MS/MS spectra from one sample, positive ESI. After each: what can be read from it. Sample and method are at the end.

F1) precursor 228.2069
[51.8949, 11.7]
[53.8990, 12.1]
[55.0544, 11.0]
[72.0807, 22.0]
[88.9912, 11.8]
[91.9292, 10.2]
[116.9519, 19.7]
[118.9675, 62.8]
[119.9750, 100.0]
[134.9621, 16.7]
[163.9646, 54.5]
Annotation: By mass alone: 72.0807 C4H10N+, 55.0544 C4H7+. No formula scored well. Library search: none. tR 300 s.

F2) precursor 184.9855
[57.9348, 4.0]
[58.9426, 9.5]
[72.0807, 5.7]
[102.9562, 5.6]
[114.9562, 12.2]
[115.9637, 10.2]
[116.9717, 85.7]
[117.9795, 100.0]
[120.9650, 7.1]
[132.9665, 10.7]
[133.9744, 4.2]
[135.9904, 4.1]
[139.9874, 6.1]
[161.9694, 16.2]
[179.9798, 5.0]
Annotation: Reads as inorganic or metal-containing ion. (p = 0.80). tR 308 s.

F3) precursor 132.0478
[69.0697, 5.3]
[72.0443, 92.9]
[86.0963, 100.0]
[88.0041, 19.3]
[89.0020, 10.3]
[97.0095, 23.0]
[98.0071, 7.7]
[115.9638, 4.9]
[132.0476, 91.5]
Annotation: Ion formula C5H10NOS+; adduct and structure open. May be an in-source fragment. tR 308 s.

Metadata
MS platform: Q Exactive
Study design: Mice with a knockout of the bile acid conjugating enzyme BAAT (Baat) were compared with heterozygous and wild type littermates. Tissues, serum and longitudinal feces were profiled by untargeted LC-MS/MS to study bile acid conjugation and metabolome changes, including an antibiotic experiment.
Run type: blank
Dataset: BAAT knockout mouse metabolome
